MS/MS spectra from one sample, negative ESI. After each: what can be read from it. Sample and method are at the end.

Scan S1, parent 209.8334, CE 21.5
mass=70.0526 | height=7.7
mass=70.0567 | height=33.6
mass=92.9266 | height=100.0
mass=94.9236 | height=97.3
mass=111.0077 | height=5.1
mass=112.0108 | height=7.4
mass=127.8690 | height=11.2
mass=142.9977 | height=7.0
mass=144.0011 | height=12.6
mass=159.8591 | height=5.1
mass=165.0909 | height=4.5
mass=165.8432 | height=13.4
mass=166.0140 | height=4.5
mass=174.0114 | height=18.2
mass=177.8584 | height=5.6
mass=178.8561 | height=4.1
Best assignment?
Likely inorganic or metal-containing ion. Confidence 0.80. Retention 0.8 min.

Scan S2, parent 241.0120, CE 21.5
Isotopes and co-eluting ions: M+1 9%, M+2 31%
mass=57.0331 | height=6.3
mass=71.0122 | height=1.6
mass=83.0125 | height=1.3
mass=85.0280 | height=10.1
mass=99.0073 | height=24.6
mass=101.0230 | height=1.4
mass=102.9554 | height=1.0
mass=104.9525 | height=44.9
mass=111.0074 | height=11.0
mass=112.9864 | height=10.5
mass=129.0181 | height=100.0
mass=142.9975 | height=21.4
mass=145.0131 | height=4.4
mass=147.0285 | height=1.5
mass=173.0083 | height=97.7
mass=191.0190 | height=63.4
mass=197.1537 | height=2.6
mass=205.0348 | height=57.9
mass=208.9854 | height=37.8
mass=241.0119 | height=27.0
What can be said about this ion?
Likely formula C7H10O7 ([M+Cl]-, ion C7H10ClO7-). Another ion of the same compound would help confirm this. Confidence 0.73. Retention 0.8 min.
Peak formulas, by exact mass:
  241.0119 precursor
  208.9854 C6H6ClO6- (CH4O lost)
  205.0348 C7H9O7- (HCl lost)
  191.0190 C6H7O7- (CH3Cl lost)
  173.0083 C6H5O6- (CH5ClO lost)

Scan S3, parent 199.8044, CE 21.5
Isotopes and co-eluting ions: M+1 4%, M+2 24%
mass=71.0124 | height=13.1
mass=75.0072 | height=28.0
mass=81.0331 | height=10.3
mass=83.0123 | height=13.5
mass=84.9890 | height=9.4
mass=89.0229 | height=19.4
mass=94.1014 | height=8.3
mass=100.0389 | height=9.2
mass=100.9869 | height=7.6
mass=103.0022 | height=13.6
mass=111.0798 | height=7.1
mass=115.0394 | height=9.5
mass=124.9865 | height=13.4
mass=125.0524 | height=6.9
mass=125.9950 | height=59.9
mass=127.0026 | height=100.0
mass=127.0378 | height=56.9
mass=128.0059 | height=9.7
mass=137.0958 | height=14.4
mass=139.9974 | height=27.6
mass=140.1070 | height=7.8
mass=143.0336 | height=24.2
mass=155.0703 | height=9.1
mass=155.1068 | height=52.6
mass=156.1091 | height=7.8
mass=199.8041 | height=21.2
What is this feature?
Likely inorganic or metal-containing ion. This scan alone may not settle the call. Confidence 0.78. Retention 0.8 min.

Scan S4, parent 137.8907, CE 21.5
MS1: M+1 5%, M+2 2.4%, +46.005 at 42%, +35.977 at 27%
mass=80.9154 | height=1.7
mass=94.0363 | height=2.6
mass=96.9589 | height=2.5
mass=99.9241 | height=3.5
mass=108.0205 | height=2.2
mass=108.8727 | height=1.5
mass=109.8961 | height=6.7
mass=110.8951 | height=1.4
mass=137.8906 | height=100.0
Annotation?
Mass differences fit CO to 109.8961. Retention 0.9 min.

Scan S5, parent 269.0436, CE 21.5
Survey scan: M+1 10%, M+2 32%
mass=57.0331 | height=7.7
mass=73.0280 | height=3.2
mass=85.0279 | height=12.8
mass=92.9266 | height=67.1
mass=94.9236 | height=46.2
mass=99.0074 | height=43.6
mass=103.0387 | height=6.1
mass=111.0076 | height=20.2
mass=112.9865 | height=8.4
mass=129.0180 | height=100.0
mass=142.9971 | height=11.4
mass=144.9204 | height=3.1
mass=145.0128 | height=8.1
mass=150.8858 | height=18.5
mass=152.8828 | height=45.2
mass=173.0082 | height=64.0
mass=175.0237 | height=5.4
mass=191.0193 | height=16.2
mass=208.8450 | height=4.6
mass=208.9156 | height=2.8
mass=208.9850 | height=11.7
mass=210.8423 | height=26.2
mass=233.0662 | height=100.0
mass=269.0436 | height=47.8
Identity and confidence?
Tentative composition C9H14ClO7-. Retention 0.9 min.

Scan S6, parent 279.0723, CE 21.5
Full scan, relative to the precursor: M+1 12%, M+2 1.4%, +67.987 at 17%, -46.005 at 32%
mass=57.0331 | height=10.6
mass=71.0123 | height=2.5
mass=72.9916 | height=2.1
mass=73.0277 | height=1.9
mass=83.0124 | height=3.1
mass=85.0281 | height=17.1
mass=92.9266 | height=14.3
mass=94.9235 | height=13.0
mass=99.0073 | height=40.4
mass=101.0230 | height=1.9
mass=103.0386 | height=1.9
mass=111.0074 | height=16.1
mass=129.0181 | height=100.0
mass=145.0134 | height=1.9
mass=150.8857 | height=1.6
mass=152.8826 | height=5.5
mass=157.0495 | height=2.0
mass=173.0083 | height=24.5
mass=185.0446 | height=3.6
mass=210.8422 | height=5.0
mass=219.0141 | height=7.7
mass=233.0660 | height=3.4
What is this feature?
Composition C10H15O9-; not identified further. Retention 0.9 min.

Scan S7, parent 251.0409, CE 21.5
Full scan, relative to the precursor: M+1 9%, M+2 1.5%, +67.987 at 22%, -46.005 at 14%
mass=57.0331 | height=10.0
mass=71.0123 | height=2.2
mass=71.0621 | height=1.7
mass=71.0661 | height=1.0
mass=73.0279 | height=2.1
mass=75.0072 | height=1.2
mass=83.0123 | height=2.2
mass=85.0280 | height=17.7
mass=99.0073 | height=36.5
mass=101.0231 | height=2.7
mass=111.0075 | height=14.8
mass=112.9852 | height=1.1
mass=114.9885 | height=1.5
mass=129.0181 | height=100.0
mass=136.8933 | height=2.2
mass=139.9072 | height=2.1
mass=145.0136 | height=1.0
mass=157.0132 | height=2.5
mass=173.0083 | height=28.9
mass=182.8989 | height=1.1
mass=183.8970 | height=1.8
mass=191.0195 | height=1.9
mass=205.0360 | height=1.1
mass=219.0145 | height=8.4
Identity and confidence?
Composition C8H11O9-; not identified further. Retention 0.9 min.

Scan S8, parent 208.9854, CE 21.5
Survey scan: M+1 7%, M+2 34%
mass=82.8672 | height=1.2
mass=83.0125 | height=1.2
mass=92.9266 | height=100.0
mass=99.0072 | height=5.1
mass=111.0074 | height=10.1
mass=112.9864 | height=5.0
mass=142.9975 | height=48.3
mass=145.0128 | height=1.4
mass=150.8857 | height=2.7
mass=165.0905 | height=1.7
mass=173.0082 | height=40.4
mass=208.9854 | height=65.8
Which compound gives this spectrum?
Mass differences fit HCl to 173.0082, H3PO4 to 111.0074. Retention 0.9 min.

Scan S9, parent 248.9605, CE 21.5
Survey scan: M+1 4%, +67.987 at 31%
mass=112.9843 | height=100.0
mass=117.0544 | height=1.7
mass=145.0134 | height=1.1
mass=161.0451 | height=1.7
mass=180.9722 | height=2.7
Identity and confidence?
Likely inorganic or metal-containing ion. Confidence 0.80. Retention 0.9 min.

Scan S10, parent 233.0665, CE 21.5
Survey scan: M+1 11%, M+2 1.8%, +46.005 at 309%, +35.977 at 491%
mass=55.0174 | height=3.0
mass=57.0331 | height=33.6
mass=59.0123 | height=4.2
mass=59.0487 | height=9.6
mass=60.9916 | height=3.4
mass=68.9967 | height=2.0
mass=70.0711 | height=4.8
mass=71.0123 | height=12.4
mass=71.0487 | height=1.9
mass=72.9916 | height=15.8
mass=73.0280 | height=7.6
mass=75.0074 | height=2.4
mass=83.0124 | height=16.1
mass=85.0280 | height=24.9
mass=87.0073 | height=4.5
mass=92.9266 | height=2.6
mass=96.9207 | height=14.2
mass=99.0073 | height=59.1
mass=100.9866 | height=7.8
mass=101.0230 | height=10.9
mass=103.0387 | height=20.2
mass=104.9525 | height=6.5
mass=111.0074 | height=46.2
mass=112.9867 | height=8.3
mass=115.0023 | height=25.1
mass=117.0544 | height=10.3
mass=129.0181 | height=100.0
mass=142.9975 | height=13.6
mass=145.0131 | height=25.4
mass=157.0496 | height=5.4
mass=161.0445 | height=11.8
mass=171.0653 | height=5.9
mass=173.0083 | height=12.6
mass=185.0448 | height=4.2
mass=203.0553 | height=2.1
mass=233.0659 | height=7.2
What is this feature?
Likely formula C9H14O7 ([M-H]-, ion C9H13O7-). Retention 0.9 min.

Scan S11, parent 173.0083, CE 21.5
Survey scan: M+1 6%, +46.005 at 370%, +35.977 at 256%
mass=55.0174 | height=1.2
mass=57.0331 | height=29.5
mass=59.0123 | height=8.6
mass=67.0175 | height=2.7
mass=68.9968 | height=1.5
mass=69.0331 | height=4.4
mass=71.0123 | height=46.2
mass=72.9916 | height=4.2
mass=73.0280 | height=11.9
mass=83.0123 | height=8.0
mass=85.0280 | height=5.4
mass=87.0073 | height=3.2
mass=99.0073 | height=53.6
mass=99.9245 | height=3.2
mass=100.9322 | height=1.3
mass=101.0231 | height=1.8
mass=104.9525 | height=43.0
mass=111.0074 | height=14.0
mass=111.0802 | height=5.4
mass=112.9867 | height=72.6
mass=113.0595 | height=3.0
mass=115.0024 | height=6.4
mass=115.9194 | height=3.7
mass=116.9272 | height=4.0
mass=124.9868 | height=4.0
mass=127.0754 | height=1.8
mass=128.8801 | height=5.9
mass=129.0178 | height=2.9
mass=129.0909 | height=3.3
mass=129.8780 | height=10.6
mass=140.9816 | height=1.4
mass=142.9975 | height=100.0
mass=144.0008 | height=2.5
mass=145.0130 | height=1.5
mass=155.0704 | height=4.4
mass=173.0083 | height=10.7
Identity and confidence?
Mass differences fit CH2O to 142.9975, C2H4O2 to 112.9867, C2H2O3 to 99.0073. Retention 0.9 min.

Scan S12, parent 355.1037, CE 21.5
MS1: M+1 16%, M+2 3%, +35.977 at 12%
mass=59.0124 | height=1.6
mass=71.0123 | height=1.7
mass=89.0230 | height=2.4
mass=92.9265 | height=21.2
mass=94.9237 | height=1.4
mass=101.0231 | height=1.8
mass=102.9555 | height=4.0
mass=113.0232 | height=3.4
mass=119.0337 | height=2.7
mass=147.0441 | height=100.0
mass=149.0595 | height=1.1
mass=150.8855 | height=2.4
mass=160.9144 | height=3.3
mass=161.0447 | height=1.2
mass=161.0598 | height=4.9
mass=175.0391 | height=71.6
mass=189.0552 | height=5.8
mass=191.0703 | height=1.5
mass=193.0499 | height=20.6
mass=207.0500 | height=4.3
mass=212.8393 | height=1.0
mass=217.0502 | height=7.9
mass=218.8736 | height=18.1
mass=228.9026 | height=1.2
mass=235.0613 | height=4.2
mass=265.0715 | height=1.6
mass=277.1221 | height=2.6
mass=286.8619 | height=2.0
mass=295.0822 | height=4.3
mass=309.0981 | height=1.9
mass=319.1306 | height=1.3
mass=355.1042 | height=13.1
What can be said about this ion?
Composition C16H19O9-; not identified further. This scan alone may not settle the call. Retention 0.9 min.

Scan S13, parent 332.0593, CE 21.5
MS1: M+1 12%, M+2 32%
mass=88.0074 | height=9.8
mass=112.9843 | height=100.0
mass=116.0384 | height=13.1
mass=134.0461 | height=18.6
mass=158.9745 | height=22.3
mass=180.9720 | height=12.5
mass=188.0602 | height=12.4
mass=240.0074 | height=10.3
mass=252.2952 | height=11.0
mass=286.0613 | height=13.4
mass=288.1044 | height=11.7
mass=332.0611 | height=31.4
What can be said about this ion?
Likely inorganic or metal-containing ion. Confidence 0.80. Retention 0.9 min.

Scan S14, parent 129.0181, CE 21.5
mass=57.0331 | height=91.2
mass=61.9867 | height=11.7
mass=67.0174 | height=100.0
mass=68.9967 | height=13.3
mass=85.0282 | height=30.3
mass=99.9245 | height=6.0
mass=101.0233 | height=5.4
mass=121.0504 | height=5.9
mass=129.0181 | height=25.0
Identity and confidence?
Mass differences fit CO2 to 85.0282. The spectrum may be mixed. Retention 0.9 min.

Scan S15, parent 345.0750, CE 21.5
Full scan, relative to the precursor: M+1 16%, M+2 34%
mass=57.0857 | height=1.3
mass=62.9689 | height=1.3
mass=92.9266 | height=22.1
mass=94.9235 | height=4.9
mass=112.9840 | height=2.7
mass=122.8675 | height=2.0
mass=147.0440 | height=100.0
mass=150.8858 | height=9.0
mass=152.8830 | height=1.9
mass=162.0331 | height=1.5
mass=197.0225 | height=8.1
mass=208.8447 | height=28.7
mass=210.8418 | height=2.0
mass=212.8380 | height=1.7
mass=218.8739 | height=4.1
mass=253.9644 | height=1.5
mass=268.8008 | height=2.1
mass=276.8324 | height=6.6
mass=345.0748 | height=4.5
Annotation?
Composition C15H18ClO7-; not identified further. Retention 0.9 min.

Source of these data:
Source: Solanum lycopersicum
Instrument: Thermo Q Exactive Plus Orbitrap
Run details: material: roots; strain: Moneymaker; method: C30 reversed phase, negative mode; treatment: hypoxia (48 h waterlogging); extract: isopropanol/chloroform/methanol lipid extraction; chromatography: Reversed phase; Thermo Accucore C30 (150 x 2.1mm,2.6um)
Dataset: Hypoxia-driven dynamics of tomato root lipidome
